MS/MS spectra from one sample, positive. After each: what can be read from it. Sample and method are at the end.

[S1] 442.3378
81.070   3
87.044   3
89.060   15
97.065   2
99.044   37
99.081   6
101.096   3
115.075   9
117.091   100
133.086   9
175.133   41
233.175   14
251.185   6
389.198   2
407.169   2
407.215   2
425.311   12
Mass differences fit NH3 to 425.311. [M+NH4]+ of C21H44O8, probably PPG (7), CC(O)COC(C)COC(C)COC(C)COC(C)COC(C)COC(C)CO. Likely class: Organooxygen compounds. Estimated probability 0.73. Retention 431 s.
Chance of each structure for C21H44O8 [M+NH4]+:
- PPG (7), CC(O)COC(C)COC(C)COC(C)COC(C)COC(C)COC(C)CO, p=73%
- CC(O)COCC(C)OCC(C)OCC(C)OCC(C)OCC(C)OCC(C)O, p=4%
- other, p=23%

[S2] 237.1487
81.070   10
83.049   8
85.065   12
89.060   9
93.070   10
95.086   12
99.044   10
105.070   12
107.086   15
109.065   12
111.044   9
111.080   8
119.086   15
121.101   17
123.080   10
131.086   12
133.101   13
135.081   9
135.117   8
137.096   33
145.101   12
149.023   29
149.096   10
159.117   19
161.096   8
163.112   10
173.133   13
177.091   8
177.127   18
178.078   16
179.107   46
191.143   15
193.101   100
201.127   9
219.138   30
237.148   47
Mass differences fit H2O to 219.138, CH2O2 to 191.143, C2H4O2 to 177.127, CH2O2 + H2O to 173.133. Ion C14H21O3+, likely [M+H]+ of C14H20O3; structure open. Estimated probability 0.82. Retention 445 s.
Chance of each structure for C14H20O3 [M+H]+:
- CC(=O)C=C(C)C12OOC(C=C1C)CC2(C)C, p=39%
- CC(=O)C=C(C)C12OC1(C)C1OC1CC2(C)C, p=7%
- CC(=O)C=CC12OC1(C)C1(CCC2(C)C)CO1, p=5%
- other, p=49%

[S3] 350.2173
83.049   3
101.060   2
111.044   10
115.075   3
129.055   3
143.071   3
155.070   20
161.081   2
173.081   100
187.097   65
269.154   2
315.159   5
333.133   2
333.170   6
Ion C16H32NO7+, likely [M+NH4]+ of C16H28O7; structure open. Estimated probability 0.88. Retention 419 s.

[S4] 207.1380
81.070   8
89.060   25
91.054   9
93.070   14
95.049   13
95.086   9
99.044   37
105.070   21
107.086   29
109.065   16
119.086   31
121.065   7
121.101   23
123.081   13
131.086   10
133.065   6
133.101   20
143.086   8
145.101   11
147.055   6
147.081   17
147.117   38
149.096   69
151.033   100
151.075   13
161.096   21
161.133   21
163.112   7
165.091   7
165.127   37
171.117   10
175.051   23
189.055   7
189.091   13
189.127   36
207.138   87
Mass differences fit H2O to 189.127, C2H2O to 165.127, CH2O2 to 161.133, C2H4O2 to 147.117. The ion is C13H19O2+. Estimated probability 1.00. Retention 418 s.

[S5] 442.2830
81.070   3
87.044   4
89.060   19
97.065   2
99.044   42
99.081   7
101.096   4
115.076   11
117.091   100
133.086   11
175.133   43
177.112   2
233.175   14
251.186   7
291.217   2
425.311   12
Low-mass fragments fit 133.086 C6H13O3+, 117.091 C6H13O2+, 115.076 C6H11O2+, 99.081 C6H11O+, 99.044 C5H7O2+, 89.060 C4H9O2+. No formula scored well. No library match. Retention 432 s.

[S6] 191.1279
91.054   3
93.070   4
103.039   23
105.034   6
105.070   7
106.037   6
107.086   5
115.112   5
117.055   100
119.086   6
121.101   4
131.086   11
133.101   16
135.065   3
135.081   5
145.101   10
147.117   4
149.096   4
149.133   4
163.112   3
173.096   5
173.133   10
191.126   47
Ion C9H19O4+, likely [M+H]+ of C9H18O4; structure open. Estimated probability 0.89. Retention 432 s.

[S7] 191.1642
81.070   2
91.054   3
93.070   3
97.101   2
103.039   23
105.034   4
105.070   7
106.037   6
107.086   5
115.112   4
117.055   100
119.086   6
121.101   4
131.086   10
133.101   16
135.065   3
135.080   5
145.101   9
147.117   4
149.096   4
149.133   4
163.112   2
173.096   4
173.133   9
Ion formula probably C10H23O3+. A better scan would help confirm this. Much of the strong signal is not assigned to this ion. Retention 432 s.

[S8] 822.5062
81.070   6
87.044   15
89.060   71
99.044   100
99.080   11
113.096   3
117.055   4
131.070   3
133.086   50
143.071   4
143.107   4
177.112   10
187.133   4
Ion C37H76NO18+, likely [M+NH4]+ of C37H72O18; structure open. Estimated probability 0.90. Retention 433 s.

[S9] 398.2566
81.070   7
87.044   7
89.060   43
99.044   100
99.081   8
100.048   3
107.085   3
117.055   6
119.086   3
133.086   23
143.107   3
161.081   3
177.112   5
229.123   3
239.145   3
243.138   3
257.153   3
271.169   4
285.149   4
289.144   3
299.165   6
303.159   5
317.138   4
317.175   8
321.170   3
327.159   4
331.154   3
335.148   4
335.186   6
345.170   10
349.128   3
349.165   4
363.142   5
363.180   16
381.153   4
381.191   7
Low-mass fragments fit 133.086 C6H13O3+, 117.055 C5H9O3+, 99.081 C6H11O+, 99.044 C5H7O2+, 89.060 C4H9O2+, 87.044 C4H7O2+, 81.070 C6H9+. No formula scored well. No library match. Retention 425 s.

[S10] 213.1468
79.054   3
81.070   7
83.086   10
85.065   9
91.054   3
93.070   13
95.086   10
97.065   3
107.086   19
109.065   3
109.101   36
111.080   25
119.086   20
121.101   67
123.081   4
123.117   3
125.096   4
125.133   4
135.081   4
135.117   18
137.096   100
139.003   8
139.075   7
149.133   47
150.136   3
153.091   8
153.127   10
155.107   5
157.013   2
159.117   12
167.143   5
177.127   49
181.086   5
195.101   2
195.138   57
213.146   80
Low-mass fragments fit 149.133 C11H17+, 137.096 C9H13O+, 135.117 C10H15+, 121.101 C9H13+, 111.080 C7H11O+, 109.101 C8H13+, 107.086 C8H11+, 93.070 C7H9+. No formula scored well. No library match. Retention 416 s.

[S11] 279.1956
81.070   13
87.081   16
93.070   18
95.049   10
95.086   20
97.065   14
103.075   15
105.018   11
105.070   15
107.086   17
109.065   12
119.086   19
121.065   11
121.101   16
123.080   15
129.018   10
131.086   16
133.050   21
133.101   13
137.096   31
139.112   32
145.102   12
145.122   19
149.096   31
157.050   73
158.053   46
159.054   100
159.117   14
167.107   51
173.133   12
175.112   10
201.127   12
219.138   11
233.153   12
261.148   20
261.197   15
Mass differences fit C2H6O to 233.153. Ion formula probably C17H27O3+. Estimated probability 0.82. Retention 428 s.
Chance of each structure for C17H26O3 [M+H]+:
- CC=CC1OCC2(COC(C)=O)C(C)C=C(C)C1C2C, p=6%
- CCOC(=O)C(C)=CCCC1(C)C2CC=C(C)C1(O)C2, p=4%
- COC(=O)C1C2C3C(=O)CC1(C)C3(C)CCCC2(C)C, p=4%
- other, p=86%

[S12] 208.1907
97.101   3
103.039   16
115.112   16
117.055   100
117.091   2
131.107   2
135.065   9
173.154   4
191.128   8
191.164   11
Mass differences fit NH3 to 191.164. Ion C10H26NO3+, likely [M+NH4]+ of C10H22O3; structure open. Much of the strong signal is not assigned to this ion. Retention 426 s.

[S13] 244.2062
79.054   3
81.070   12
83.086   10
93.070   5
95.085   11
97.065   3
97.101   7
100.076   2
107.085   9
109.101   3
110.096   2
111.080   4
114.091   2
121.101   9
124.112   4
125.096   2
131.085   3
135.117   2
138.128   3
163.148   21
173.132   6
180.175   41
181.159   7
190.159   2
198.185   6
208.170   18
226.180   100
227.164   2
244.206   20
Ion formula probably C17H26N+. A better scan would help confirm this. Much of the strong signal is not assigned to this ion. Retention 445 s.

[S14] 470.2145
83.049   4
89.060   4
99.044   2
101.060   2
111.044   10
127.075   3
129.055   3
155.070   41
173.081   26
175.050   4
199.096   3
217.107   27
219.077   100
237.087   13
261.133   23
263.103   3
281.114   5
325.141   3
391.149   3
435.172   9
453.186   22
Low-mass fragments fit 173.081 C8H13O4+, 155.070 C8H11O3+, 111.044 C6H7O2+. Ranked ion formulas (unconfirmed): C21H32N3O9+ 0.56. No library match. Retention 444 s.

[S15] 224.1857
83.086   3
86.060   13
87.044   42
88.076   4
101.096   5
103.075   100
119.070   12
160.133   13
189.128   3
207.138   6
Ion C10H26NO4+, likely [M+NH4]+ of C10H22O4; structure open. Estimated probability 0.70. Retention 444 s.
Chance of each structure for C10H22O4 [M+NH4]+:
- 1-[2-(2,2-dimethoxyethoxy)ethoxy]butane, CCCCOCCOCC(OC)OC, p=19%
- other, p=81%

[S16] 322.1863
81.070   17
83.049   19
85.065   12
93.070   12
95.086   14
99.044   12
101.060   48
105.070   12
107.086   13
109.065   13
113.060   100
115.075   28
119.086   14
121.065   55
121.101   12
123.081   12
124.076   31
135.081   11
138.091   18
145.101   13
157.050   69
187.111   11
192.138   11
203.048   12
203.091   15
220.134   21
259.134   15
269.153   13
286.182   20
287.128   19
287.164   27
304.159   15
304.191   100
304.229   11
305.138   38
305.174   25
The ion is C14H28NO7+. A better scan would help confirm this. Estimated probability 0.94. Retention 431 s.

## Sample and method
Source given for the study: environmental samples
Acquired on: Q Exactive
Study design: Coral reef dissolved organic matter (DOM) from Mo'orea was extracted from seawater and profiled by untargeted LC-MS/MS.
Material: seawater DOM (PPL extract)
Method: Q Exactive LC-MS/MS, PPL extract
Setting: coral reef, Mo'orea
Data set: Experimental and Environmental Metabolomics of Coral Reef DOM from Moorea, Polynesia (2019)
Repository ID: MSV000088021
